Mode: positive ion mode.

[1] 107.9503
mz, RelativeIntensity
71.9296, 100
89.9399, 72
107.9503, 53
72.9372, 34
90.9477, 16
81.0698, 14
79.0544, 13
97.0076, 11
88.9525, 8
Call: Likely inorganic or metal-containing ion. Confidence 0.80. RT 2.4 min.

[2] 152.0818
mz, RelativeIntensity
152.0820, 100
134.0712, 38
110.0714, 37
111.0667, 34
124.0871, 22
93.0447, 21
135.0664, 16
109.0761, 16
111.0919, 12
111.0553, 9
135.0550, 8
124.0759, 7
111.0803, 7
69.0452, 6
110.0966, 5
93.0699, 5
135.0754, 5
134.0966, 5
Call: Ion C7H10N3O+, likely [M+H]+ of C7H9N3O; structure open. Confidence 0.77. RT 11.8 min.
Peak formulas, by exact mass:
  152.0820: C7H10N3O+ precursor
  135.0550: C7H7N2O+
  134.0712: C7H8N3+
  124.0871: C6H10N3+
  111.0553: C5H7N2O+
  110.0714: C5H8N3+
  109.0761: C6H9N2+
  93.0447: C5H5N2+
  69.0452: C3H5N2+

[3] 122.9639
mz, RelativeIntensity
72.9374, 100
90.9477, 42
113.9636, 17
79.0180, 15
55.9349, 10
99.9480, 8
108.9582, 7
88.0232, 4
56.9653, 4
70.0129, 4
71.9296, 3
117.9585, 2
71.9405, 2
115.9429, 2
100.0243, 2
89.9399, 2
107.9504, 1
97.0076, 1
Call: Likely inorganic or metal-containing ion. Confidence 0.80. RT 12.1 min.

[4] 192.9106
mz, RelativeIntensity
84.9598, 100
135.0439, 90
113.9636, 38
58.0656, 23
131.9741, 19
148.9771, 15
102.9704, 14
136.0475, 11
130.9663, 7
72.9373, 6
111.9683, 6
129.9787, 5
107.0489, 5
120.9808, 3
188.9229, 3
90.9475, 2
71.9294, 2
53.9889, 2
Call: Likely inorganic or metal-containing ion. Confidence 0.65. RT 12.1 min.

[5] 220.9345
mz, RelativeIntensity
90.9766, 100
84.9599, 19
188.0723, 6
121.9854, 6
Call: Likely inorganic or metal-containing ion. Confidence 0.65. RT 2.3 min.

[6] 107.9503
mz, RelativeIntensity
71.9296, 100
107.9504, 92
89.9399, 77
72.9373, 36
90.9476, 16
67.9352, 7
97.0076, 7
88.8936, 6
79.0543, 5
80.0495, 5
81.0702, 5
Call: Likely inorganic or metal-containing ion. Confidence 0.80. RT 1.7 min.

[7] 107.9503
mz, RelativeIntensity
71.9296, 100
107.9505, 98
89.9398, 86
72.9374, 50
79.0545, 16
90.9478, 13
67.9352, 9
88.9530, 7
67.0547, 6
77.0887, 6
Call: Likely inorganic or metal-containing ion. Confidence 0.80. RT 0.2 min.

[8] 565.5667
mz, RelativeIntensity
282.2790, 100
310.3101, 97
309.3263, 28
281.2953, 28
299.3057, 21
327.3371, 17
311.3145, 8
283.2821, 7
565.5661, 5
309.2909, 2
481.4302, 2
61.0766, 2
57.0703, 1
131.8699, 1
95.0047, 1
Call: Likely N-[2-(hexadecanoylamino)ethyl]octadecanamide, CCCCCCCCCCCCCCCCCC(=O)NCCNC(=O)CCCCCCCCCCCCCCC or a close isomer (C36H72N2O2, [M+H]+). Confidence 0.73. RT 11.7 min.
Structure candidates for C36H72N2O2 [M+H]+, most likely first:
  N-[2-(hexadecanoylamino)ethyl]octadecanamide, CCCCCCCCCCCCCCCCCC(=O)NCCNC(=O)CCCCCCCCCCCCCCC 0.73
  something else 0.27
Peak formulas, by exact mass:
  565.5661: C36H73N2O2+ precursor
  327.3371: C20H43N2O+
  310.3101: C20H40NO+
  309.3263: C20H41N2+
  299.3057: C18H39N2O+
  282.2790: C18H36NO+
  281.2953: C18H37N2+

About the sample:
Acquired on: Q Exactive
Sample metadata: run type: blank; method: C18 RP, positive, Q Exactive
Dataset: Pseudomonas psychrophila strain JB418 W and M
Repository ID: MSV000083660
